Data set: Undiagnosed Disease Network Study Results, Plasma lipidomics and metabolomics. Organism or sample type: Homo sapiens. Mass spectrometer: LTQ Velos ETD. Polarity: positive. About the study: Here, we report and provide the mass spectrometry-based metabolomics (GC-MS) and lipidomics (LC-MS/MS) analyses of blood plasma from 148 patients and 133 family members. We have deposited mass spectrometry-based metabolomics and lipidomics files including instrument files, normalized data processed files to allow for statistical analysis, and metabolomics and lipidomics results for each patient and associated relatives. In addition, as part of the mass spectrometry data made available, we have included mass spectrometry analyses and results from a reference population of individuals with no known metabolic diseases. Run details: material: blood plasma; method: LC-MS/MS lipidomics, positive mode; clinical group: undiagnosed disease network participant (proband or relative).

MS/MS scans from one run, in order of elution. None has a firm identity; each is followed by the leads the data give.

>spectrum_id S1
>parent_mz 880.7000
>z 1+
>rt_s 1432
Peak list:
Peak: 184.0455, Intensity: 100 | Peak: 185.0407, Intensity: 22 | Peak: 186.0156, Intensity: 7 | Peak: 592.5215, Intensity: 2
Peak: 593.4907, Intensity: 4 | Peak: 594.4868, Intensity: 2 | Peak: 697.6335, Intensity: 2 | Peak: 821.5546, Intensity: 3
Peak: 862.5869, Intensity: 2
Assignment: Ion formula probably C52H97NO7P+. What was isolated is the M+2 isotope of that ion.

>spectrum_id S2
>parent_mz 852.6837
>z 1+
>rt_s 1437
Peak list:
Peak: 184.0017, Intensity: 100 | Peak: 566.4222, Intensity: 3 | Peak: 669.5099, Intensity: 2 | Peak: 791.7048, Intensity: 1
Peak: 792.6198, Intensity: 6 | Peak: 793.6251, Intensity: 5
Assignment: Ion formula probably C50H95NO7P+. This scan alone may not settle the call.

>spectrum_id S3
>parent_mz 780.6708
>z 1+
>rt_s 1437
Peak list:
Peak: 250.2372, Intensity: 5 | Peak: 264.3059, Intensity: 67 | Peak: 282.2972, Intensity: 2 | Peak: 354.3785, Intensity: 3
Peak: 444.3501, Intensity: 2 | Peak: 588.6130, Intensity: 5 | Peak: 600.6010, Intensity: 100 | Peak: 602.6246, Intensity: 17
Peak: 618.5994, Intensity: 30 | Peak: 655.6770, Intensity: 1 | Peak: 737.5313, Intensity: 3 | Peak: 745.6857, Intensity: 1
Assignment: Ion formula probably C47H90NO7+.

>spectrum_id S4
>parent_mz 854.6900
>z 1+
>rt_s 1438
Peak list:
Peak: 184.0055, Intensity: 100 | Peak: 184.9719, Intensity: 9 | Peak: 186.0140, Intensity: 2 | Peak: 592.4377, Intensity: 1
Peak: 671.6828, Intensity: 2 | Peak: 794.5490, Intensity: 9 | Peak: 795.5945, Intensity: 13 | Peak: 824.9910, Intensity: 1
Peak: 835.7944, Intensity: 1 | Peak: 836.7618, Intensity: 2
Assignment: Ion formula probably C50H95NO7P+. What was isolated is the M+2 isotope of that ion.

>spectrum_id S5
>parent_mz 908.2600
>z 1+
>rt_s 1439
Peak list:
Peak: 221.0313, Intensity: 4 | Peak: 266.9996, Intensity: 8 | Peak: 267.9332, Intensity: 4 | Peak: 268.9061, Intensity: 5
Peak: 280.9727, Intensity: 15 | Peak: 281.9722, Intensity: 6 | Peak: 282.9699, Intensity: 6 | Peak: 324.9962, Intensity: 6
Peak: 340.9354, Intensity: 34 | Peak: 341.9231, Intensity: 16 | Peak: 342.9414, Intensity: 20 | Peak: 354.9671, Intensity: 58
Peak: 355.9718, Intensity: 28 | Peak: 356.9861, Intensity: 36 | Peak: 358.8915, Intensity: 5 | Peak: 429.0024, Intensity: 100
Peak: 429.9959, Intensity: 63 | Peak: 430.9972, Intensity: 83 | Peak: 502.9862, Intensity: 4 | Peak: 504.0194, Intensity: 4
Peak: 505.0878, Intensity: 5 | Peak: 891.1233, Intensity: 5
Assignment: Likely siloxane background ion. This scan alone may not settle the call. Estimated probability 0.93.

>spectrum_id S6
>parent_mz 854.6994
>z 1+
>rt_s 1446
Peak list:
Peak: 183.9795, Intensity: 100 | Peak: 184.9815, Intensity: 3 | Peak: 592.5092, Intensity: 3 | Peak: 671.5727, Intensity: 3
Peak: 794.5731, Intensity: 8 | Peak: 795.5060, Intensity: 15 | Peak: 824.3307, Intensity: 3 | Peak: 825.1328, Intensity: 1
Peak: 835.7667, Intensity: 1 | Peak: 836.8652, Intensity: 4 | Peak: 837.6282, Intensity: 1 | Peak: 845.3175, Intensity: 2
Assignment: Ion formula probably C50H97NO7P+. This scan alone may not settle the call. Estimated probability 0.72.

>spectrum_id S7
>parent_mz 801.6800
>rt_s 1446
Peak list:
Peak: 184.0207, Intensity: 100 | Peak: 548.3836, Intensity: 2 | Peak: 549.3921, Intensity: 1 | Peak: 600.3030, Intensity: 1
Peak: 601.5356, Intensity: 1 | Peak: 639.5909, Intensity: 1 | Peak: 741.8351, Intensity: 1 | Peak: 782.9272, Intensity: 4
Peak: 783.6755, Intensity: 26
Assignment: Ion formula probably C46H94N2O6P+. This scan alone may not settle the call. Some main peaks are unassigned, so the spectrum may be mixed.

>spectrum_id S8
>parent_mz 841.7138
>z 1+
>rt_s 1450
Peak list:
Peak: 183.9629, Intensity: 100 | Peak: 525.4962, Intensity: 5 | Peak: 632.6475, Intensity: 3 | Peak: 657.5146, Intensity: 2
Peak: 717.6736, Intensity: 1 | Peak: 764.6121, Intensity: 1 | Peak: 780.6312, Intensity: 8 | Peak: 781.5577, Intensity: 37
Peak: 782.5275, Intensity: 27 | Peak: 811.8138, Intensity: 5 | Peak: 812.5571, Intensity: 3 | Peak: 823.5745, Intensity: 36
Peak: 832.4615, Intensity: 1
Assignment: The ion is C49H98N2O6P+. This scan alone may not settle the call. Some main peaks are unassigned, so the spectrum may be mixed.
